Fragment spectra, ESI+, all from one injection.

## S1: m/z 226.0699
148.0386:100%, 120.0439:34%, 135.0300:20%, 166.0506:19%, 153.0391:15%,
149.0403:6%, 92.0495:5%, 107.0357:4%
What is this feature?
Ion C10H12NO5+, likely [M+H]+ of C10H11NO5; structure open. This scan alone may not settle the call. Confidence 0.89. RT = 148 s.
Possible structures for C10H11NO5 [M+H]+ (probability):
  14% O=C(O)CCNc1cc(C(=O)O)ccc1O (in silico)
  86% none of these
Annotated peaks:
  148.0386 C8H6NO2+
  120.0439 C7H6NO+
  92.0495 C6H6N+

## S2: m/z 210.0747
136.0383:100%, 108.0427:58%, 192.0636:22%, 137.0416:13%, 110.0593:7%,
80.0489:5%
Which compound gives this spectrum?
Likely 2-hydroxy-5-(propanoylamino)benzoic acid, CCC(=O)Nc1ccc(O)c(C(=O)O)c1 (C10H11NO4, [M+H]+). Confidence 0.79. RT = 159 s.
Possible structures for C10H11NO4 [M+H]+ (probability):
  79% 2-hydroxy-5-(propanoylamino)benzoic acid, CCC(=O)Nc1ccc(O)c(C(=O)O)c1
  21% none of these
Annotated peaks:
  192.0636 C10H10NO3+
  136.0383 C7H6NO2+
  110.0593 C6H8NO+
  108.0427 C6H6NO+
  80.0489 C5H6N+

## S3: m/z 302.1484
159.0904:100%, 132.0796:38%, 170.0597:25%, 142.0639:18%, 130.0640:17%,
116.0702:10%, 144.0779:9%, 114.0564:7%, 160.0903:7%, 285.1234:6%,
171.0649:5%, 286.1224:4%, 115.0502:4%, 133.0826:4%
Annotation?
Likely trp-pro, NC(Cc1c[nH]c2ccccc12)C(=O)N1CCCC1C(=O)O or a close isomer (C16H19N3O3, [M+H]+). Class: Carboxylic acids and derivatives. Confidence 0.85. RT = 166 s.
Possible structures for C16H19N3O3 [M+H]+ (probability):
  85% trp-pro, NC(Cc1c[nH]c2ccccc12)C(=O)N1CCCC1C(=O)O
  15% none of these
Annotated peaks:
  285.1234 C16H17N2O3+
  170.0597 C11H8NO+
  159.0904 C10H11N2+
  142.0639 C10H8N+
  132.0796 C9H10N+
  130.0640 C9H8N+
  116.0702 C5H10NO2+
  115.0502 C4H7N2O2+

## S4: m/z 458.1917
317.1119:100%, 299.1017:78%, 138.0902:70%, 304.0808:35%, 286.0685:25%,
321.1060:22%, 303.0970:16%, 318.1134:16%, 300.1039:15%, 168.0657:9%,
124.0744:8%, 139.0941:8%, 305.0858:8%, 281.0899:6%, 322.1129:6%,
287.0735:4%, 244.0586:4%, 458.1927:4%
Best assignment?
Best ion formula, uncertain: C23H28N3O7+. Confidence 0.82. RT = 185 s.
Annotated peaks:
  458.1927 precursor
  321.1060 C15H17N2O6+
  317.1119 C16H17N2O5+
  304.0808 C15H14NO6+
  299.1017 C16H15N2O4+
  286.0685 C15H12NO5+
  281.0899 C16H13N2O3+
  168.0657 C8H10NO3+
  138.0902 C8H12NO+
  124.0744 C7H10NO+

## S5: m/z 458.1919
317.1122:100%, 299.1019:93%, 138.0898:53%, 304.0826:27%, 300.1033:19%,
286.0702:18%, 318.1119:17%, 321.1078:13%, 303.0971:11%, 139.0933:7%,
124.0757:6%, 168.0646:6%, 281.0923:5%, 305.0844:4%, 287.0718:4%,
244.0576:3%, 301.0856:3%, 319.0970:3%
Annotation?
Best ion formula, uncertain: C23H28N3O7+. Confidence 0.82. RT = 187 s.
Annotated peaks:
  318.1119 C20H16NO3+
  286.0702 C15H12NO5+
  168.0646 C8H10NO3+
  138.0898 C8H12NO+
  124.0757 C7H10NO+

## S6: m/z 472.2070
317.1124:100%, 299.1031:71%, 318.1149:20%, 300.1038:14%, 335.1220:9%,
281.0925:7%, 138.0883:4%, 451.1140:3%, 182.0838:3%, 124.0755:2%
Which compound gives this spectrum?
Best ion formula, uncertain: C24H30N3O7+. Confidence 0.51. RT = 192 s.
Annotated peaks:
  335.1220 C16H19N2O6+
  299.1031 C21H15O2+
  281.0925 C21H13O+

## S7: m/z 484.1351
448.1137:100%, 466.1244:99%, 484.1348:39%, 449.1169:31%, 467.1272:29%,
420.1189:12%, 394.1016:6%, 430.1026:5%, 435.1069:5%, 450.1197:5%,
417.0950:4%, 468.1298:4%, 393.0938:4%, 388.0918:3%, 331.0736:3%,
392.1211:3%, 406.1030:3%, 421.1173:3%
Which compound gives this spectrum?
Losses from the precursor: CH2O2 + H2O to 420.1189. Tentative formulas, best first: C26H23NNaO7+ (91% of fragment height). If right, neutral C26H23NO7, [M+Na]+. If C26H23NNaO7+: main product ions: 466.1244 C26H21NNaO6+, 420.1189 C25H19NNaO4+. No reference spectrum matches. RT = 193 s

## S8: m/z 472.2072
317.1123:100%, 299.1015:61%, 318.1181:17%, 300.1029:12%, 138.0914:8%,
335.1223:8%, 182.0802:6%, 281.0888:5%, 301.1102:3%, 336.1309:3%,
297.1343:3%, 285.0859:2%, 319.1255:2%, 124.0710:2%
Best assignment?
Best ion formula, uncertain: C24H30N3O7+. Confidence 0.51. RT = 194 s.
Annotated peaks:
  335.1223 C16H19N2O6+
  299.1015 C16H15N2O4+
  281.0888 C16H13N2O3+
  182.0802 C9H12NO3+
  138.0914 C8H12NO+

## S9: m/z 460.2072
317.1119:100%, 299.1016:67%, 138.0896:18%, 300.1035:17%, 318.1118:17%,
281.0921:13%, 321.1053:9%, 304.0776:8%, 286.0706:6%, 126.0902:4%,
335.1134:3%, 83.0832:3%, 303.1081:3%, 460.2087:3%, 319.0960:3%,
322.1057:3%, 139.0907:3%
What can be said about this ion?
Best ion formula, uncertain: C23H30N3O7+. Confidence 0.73. RT = 202 s.
Annotated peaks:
  460.2087 precursor
  321.1053 C15H17N2O6+
  318.1118 C20H16NO3+
  317.1119 C16H17N2O5+
  304.0776 C15H14NO6+
  299.1016 C16H15N2O4+
  286.0706 C15H12NO5+
  138.0896 C8H12NO+

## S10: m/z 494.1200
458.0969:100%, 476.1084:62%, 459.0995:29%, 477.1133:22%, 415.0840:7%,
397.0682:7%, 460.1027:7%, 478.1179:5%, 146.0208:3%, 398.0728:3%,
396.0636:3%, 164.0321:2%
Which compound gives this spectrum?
Losses from the precursor: H2O to 476.1084, 2 H2O to 458.0969. Tentative formulas, best first: C24H20N3O9+ (91% of fragment height). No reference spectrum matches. RT = 203 s

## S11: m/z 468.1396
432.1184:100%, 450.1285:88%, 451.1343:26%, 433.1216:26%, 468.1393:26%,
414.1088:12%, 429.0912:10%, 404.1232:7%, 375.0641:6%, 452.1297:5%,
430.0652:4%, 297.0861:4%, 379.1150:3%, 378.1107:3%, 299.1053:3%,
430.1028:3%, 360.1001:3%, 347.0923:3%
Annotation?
Losses from the precursor: H2O to 450.1285. Tentative formulas, best first: C23H22N3O8+ (85% of fragment height). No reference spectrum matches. RT = 210 s

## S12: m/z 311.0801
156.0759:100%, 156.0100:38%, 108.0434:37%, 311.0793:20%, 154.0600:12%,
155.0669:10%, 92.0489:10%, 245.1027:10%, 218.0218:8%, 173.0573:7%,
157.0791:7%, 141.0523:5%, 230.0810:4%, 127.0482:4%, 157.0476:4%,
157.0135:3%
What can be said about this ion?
Likely Sulfadimethoxine, COc1cc(NS(=O)(=O)c2ccc(N)cc2)nc(OC)n1 (C12H14N4O4S, [M+H]+). Class: Benzene and substituted derivatives. Confidence 0.79. RT = 229 s.
Possible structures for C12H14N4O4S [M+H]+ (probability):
  79% Sulfadimethoxine, COc1cc(NS(=O)(=O)c2ccc(N)cc2)nc(OC)n1
  9% sulphamoprine, COc1cc(OC)nc(NS(=O)(=O)c2ccc(N)cc2)n1
  5% Sulfadoxine, COc1ncnc(NS(=O)(=O)c2ccc(N)cc2)c1OC
  7% none of these
Annotated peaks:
  311.0793 precursor
  245.1027 C12H13N4O2+
  218.0218 C6H8N3O4S+ (piece *S(=O)(=O)Nc1cc(OC)nc(OC)n1)
  156.0759 C6H10N3O2+ (piece *Nc1cc(OC)nc(OC)n1)
  156.0100 C6H6NO2S+ (piece *S(=O)(=O)c1ccc(N)cc1)
  154.0600 C6H8N3O2+ (piece *Nc1cc(OC)nc(OC)n1)
  108.0434 C6H6NO+
  92.0489 C6H6N+ (piece *c1ccc(N)cc1)

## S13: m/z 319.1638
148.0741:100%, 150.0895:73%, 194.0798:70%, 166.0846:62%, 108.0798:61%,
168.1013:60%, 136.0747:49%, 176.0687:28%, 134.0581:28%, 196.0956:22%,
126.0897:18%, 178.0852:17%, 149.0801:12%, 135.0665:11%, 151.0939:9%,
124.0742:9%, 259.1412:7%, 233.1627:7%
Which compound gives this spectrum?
Ion C17H23N2O4+, likely [M+H]+ of C17H22N2O4; structure open. Confidence 0.80. RT = 234 s.
Annotated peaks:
  259.1412 C15H19N2O2+
  233.1627 C14H21N2O+
  196.0956 C10H14NO3+
  194.0798 C10H12NO3+
  178.0852 C10H12NO2+
  176.0687 C10H10NO2+
  168.1013 C9H14NO2+
  166.0846 C9H12NO2+
  150.0895 C9H12NO+
  148.0741 C9H10NO+
  136.0747 C8H10NO+
  134.0581 C8H8NO+
  126.0897 C7H12NO+
  124.0742 C7H10NO+
  108.0798 C7H10N+

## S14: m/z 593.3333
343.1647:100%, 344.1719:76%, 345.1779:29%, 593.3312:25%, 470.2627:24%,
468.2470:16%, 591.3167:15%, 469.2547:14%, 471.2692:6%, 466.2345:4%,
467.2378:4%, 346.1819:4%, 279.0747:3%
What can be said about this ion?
Ion C33H45N4O6+, likely [M+H]+ of C33H44N4O6; structure open. Confidence 0.88. RT = 252 s.
Possible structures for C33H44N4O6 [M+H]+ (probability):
  12% CCC1=C(C)C(=O)NC1CC1=NC(=Cc2[nH]c(CC3NC(=O)C(CC)C3C)c(C)c2CCC(=O)O)C(CCC(=O)O)=C1C (in silico)
  4% CCC=C(C)C(Cc1[nH]c(C=C2N=C(CC3NC(=O)C(C)=C3CC)C(C)=C2CCC(=O)O)c(CCC(=O)O)c1C)NC=O
  84% none of these
Annotated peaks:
  593.3312 precursor
  469.2547 C28H37O6+
  467.2378 C28H35O6+
  466.2345 C31H32NO3+
  344.1719 C22H22N3O+

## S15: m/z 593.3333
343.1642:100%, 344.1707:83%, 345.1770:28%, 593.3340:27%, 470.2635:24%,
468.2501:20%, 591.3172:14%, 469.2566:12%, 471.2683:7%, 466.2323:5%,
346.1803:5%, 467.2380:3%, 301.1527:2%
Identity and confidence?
Ion C33H45N4O6+, likely [M+H]+ of C33H44N4O6; structure open. Class: Tetrapyrroles and derivatives. Confidence 0.88. RT = 254 s.
Possible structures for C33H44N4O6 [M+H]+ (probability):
  12% CCC1=C(C)C(=O)NC1CC1=NC(=Cc2[nH]c(CC3NC(=O)C(CC)C3C)c(C)c2CCC(=O)O)C(CCC(=O)O)=C1C (in silico)
  4% CCC=C(C)C(Cc1[nH]c(C=C2N=C(CC3NC(=O)C(C)=C3CC)C(C)=C2CCC(=O)O)c(CCC(=O)O)c1C)NC=O
  84% none of these
Annotated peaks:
  593.3340 precursor
  469.2566 C28H37O6+
  468.2501 C31H34NO3+

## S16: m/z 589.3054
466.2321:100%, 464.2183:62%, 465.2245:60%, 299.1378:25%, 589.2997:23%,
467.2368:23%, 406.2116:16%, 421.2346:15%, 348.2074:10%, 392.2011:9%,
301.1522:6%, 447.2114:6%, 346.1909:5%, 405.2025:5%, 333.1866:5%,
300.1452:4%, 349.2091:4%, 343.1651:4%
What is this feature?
Ion C33H41N4O6+, likely [M+H]+ of C33H40N4O6; structure open. Class: Tetrapyrroles and derivatives. Confidence 0.86. RT = 278 s.
Possible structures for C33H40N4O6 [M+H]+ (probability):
  13% CC=C1C(=CC2=NC(=Cc3[nH]c(CC4NC(=O)C(CC)=C4C)c(C)c3CCC(=O)O)C(CCC(=O)O)=C2C)NC(=O)C1C (in silico)
  87% none of these
Annotated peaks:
  589.2997 precursor
  465.2245 C28H33O6+
  447.2114 C28H31O5+
  346.1909 C22H24N3O+
  301.1522 C17H21N2O3+
  299.1378 C17H19N2O3+

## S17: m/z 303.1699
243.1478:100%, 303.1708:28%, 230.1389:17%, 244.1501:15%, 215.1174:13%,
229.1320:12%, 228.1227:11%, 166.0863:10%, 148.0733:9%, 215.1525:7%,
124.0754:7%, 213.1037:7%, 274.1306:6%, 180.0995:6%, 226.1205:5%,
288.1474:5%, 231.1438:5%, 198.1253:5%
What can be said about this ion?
[M+H]+ of C17H22N2O3; a weak lead is CCC1=C(C)C(=O)NC1=Cc1[nH]c(C)c(CCC(=O)O)c1C or something close to it. Class: Tetrapyrroles and derivatives. Confidence 0.51. RT = 285 s.
Possible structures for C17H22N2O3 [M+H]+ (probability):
  20% CCC1=C(C)C(=O)NC1=Cc1[nH]c(C)c(CCC(=O)O)c1C
  4% CCC1=C(CC)C(=Cc2[nH]cc(CCC(=O)O)c2C)NC1=O
  3% CCC1=C(C)C(=O)NC1=Cc1cc(C)c(CCCC(=O)O)[nH]1
  73% none of these
Annotated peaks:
  303.1708 precursor
  243.1478 C15H19N2O+
  229.1320 C14H17N2O+
  226.1205 C15H16NO+
  215.1525 C14H19N2+
  215.1174 C13H15N2O+
  198.1253 C14H16N+
  180.0995 C10H14NO2+
  166.0863 C9H12NO2+
  148.0733 C9H10NO+
  124.0754 C7H10NO+

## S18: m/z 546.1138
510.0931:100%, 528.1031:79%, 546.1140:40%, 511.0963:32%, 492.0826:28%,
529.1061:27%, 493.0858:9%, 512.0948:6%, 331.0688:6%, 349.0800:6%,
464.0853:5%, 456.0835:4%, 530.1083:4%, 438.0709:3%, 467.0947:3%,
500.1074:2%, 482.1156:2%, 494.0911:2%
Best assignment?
Ion C27H20N3O10+, likely [M+H]+ of C27H19N3O10; structure open. Confidence 0.88. RT = 296 s.
Possible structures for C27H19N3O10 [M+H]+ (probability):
  17% O=C(O)c1cc(N=C2C=C(Nc3ccc(O)c(C(=O)O)c3)C(=Nc3ccc(O)c(C(=O)O)c3)C=C2O)ccc1O
  83% none of these
Annotated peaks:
  546.1140 precursor
  528.1031 C27H18N3O9+
  510.0931 C27H16N3O8+
  492.0826 C27H14N3O7+
  464.0853 C26H14N3O6+
  349.0800 C19H13N2O5+
  331.0688 C19H11N2O4+

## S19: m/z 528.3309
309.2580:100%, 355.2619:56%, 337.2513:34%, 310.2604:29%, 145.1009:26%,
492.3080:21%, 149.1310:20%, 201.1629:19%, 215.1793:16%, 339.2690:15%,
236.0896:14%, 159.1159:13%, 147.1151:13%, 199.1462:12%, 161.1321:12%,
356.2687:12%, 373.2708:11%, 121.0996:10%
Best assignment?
Ion C31H46NO6+, likely [M+H]+ of C31H45NO6; structure open. Class: Steroids and steroid derivatives. This scan alone may not settle the call. Confidence 0.86. RT = 350 s.
Possible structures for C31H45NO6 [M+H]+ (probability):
  13% CC(CCC(=O)Nc1ccc(O)c(C(=O)O)c1)C1CCC2C3C(O)CC4CC(O)CCC4(C)C3CCC12C
  87% none of these
Annotated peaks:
  492.3080 C31H42NO4+
  373.2708 C24H37O3+
  355.2619 C24H35O2+
  337.2513 C24H33O+
  309.2580 C23H33+
  236.0896 C12H14NO4+
  215.1793 C16H23+
  201.1629 C15H21+
  199.1462 C15H19+
  161.1321 C12H17+
  159.1159 C12H15+
  149.1310 C11H17+
  147.1151 C11H15+
  145.1009 C11H13+
  121.0996 C9H13+

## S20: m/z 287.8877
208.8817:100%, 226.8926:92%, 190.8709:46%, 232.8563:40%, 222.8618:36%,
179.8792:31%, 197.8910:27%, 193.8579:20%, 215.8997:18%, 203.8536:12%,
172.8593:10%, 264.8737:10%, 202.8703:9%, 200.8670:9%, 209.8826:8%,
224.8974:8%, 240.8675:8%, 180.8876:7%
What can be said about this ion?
Reads as inorganic or metal-containing ion. Confidence 0.80. RT = 741 s

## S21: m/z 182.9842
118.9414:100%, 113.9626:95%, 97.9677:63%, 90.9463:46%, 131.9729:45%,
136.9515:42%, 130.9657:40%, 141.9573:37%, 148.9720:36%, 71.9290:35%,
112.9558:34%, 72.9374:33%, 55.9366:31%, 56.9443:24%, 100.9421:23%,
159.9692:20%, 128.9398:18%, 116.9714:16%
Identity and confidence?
Reads as inorganic or metal-containing ion. Confidence 0.80. RT = 745 s

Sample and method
Source: Homo sapiens
MS platform: impact
Sample: material: feces; clinical group: ulcerative colitis; treatment: surgery (ileocolonic resection or colectomy)
Data set: SEED Grants - IBD Fecal
Tags: GNPS, IBD, Fecal, Metabolomics
Repository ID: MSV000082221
